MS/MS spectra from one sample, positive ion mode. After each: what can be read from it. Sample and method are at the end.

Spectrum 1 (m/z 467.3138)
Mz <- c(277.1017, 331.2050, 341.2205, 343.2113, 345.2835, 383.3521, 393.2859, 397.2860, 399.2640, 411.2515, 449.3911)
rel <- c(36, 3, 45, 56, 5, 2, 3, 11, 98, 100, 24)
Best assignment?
Ion formula probably C30H43O4+. A better scan would help confirm this. Some main peaks are unassigned, so the spectrum may be mixed. Elutes at 11.9 min.

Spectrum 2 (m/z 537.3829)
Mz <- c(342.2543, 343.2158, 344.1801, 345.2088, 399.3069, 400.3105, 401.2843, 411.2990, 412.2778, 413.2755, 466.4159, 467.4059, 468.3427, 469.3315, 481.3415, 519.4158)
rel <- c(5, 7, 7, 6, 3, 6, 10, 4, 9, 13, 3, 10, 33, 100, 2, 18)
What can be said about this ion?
Ion formula probably C35H51O4+. The selected precursor is its M+2 isotope peak. Elutes at 11.9 min.

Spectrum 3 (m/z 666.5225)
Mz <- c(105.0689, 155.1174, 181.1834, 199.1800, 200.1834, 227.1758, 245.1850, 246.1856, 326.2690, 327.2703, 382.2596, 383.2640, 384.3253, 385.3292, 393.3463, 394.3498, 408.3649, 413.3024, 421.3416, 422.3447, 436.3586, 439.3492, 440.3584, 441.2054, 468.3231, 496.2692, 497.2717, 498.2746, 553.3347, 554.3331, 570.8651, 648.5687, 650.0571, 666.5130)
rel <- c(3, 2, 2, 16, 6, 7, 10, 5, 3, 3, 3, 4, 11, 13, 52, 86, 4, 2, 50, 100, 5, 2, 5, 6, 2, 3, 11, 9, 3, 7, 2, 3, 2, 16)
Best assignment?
Ion formula probably C37H69N4O6+. The selected precursor is its M+1 isotope peak. Elutes at 11.9 min.

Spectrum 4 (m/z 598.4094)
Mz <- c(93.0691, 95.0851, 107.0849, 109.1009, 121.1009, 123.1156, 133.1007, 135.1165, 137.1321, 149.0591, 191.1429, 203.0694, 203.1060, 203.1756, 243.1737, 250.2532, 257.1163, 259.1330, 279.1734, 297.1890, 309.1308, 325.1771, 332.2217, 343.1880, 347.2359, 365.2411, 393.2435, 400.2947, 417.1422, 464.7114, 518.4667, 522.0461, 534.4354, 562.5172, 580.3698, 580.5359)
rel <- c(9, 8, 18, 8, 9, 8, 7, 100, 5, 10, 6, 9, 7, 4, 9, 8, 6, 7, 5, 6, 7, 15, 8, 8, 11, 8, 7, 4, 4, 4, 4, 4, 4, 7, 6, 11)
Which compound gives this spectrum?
Small ions: 137.1321 C10H17+, 135.1165 C10H15+, 133.1007 C10H13+, 123.1156 C9H15+, 121.1009 C9H13+, 109.1009 C8H13+, 107.0849 C8H11+, 95.0851 C7H11+, 93.0691 C7H9+. No formula scored well. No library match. Elutes at 11.9 min.

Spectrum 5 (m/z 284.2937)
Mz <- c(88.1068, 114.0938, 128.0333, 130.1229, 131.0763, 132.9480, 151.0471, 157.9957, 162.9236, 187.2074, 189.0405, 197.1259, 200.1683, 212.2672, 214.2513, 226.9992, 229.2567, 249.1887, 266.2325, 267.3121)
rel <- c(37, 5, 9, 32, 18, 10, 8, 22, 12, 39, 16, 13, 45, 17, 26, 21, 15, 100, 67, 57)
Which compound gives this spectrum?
Ion formula probably C18H38NO+. Elutes at 12.0 min.

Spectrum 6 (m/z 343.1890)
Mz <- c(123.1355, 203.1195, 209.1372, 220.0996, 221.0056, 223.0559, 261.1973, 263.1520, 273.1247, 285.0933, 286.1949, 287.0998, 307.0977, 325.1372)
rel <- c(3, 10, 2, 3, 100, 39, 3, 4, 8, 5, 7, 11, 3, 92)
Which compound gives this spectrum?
Ion formula C21H27O4+; adduct and structure open. A better scan would help confirm this. Some main peaks are unassigned, so the spectrum may be mixed. Elutes at 12.0 min.

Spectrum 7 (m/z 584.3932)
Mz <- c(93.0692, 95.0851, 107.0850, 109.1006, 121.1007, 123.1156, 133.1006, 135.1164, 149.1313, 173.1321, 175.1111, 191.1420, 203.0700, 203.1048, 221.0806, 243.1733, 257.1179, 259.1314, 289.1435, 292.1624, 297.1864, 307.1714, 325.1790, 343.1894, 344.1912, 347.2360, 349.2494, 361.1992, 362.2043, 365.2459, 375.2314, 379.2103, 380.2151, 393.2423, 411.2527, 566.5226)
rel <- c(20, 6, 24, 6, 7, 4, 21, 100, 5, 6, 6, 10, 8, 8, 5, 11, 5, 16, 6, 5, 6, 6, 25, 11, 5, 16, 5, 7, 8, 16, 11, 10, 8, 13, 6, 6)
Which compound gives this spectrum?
Small ions: 173.1321 C13H17+, 135.1164 C10H15+, 133.1006 C10H13+, 121.1007 C9H13+, 109.1006 C8H13+, 107.0850 C8H11+, 95.0851 C7H11+, 93.0692 C7H9+. No formula scored well. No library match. Elutes at 12.0 min.

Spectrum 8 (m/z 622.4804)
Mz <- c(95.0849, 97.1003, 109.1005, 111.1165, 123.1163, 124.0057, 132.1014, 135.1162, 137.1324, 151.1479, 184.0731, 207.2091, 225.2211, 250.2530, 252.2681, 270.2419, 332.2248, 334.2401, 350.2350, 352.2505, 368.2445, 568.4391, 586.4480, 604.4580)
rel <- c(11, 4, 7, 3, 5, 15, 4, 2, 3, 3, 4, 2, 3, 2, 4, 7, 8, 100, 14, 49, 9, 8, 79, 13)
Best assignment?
Small ions: 109.1005 C8H13+, 95.0849 C7H11+. No formula scored well. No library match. Elutes at 12.0 min.

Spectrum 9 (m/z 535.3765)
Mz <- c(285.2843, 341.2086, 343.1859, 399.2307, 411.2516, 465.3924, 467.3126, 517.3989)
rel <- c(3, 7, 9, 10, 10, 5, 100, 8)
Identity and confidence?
Ion formula probably C35H51O4+. Class: Prenol lipids. A better scan would help confirm this. Elutes at 12.0 min.
Peaks: 467.3126 = C30H43O4+; 411.2516 = C26H35O4+; 341.2086 = C22H29O3+

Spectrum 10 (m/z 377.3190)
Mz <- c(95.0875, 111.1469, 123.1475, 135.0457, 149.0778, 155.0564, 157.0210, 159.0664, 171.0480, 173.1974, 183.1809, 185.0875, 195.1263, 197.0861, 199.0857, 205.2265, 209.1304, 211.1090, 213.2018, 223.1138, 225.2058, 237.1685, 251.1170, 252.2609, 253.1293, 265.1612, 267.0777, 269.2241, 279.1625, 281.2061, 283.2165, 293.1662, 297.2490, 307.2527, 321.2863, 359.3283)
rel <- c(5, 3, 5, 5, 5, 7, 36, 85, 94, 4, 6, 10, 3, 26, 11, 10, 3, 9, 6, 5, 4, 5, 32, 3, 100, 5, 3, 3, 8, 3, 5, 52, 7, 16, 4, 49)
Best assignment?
Ion formula C28H41+; adduct and structure open. A better scan would help confirm this. Some main peaks are unassigned, so the spectrum may be mixed. Elutes at 12.0 min.

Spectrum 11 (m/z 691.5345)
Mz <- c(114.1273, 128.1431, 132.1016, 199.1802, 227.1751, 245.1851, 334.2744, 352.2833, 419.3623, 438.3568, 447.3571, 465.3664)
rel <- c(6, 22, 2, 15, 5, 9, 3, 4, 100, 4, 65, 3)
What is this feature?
Ion formula probably C39H71N4O6+. Elutes at 12.0 min.
Peaks: 447.3571 = C27H47N2O3+; 438.3568 = C26H48NO4+; 419.3623 = C26H47N2O2+; 245.1851 = C12H25N2O3+; 227.1751 = C12H23N2O2+; 199.1802 = C11H23N2O+; 128.1431 = C8H18N+; 114.1273 = C7H16N+

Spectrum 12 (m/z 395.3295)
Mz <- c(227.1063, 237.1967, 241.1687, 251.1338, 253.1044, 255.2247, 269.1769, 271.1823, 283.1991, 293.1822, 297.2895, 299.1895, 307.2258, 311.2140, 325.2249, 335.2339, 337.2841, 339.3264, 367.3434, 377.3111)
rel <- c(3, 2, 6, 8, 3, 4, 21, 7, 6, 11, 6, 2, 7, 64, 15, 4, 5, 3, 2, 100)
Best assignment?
Ion formula C28H43O+; adduct and structure open. A better scan would help confirm this. Some main peaks are unassigned, so the spectrum may be mixed. Elutes at 12.1 min.

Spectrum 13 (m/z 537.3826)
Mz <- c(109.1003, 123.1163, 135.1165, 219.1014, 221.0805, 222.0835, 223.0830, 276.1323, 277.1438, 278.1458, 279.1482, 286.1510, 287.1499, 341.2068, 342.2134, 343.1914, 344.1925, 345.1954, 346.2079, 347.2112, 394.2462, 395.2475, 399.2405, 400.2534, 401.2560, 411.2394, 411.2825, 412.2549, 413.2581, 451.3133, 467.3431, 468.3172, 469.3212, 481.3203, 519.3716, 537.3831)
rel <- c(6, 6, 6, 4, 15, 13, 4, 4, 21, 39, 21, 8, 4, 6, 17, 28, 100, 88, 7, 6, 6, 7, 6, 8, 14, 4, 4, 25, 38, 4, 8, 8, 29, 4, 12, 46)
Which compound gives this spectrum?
Mass differences fit H2O to 519.3716, C5H8 to 469.3212. Small ions: 135.1165 C10H15+, 123.1163 C9H15+, 109.1003 C8H13+. No formula scored well. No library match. Elutes at 12.1 min.

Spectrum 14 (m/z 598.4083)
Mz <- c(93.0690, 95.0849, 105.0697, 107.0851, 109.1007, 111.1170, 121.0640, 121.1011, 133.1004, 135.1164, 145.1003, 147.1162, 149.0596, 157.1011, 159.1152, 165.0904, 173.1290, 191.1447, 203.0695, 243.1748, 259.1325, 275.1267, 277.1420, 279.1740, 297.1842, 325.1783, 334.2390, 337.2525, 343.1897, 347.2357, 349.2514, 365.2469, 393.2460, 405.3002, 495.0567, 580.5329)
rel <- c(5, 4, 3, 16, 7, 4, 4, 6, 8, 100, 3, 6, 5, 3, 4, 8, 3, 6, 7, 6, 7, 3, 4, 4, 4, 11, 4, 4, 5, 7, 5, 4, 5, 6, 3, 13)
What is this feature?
Ranked ion formulas (unconfirmed): C36H56NO6+, score 0.71. If C36H56NO6+: peaks explained: 405.3002 C25H41O4+, 349.2514 C25H33O+, 347.2357 C25H31O+, 343.1897 C21H27O4+, 325.1783 C21H25O3+, 297.1842 C20H25O2+, 279.1740 C20H23O+, 277.1420 C16H21O4+, 259.1325 C16H19O3+, 203.0695 C12H11O3+, 165.0904 C10H13O2+, 149.0596 C9H9O2+, 147.1162 C11H15+, 135.1164 C10H15+, 133.1004 C10H13+, 121.1011 C9H13+, 111.1170 C8H15+, 109.1007 C8H13+, 107.0851 C8H11+, 93.0690 C7H9+. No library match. Elutes at 12.1 min.

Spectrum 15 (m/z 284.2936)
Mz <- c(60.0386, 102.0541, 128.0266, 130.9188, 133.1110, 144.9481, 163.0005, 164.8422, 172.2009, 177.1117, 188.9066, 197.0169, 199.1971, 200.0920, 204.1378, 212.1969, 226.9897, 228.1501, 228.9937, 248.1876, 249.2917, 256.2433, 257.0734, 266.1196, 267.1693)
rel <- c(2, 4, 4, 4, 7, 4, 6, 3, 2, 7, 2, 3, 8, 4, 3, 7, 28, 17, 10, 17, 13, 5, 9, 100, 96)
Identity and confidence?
Ion formula probably C18H38NO+. Some main peaks are unassigned, so the spectrum may be mixed. Elutes at 12.1 min.

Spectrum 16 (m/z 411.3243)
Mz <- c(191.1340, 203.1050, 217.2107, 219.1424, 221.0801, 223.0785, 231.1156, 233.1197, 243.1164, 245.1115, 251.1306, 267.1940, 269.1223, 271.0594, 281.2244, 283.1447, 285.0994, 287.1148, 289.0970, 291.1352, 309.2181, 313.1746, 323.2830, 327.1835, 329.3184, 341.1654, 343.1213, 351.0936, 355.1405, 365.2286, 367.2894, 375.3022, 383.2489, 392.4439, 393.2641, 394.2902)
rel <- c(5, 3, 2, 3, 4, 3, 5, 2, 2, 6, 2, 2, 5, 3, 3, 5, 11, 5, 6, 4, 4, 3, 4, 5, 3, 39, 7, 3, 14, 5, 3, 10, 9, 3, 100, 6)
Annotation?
Ion formula C28H43O2+; adduct and structure open. This ion alone may not settle the call. Some main peaks are unassigned, so the spectrum may be mixed. Elutes at 12.2 min.

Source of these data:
Source given for the study: soil microbial community
MS platform: LTQ Orbitrap Velos Pro
Preparation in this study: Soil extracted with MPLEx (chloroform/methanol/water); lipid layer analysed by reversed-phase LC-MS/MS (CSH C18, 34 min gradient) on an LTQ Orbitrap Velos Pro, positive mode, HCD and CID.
Sample metadata: material: arid grassland soil; treatment: rewetting with water to 19% gravimetric water; method: LC-MS/MS positive mode, reversed-phase lipidomics; time: 20 min after wet-up
Data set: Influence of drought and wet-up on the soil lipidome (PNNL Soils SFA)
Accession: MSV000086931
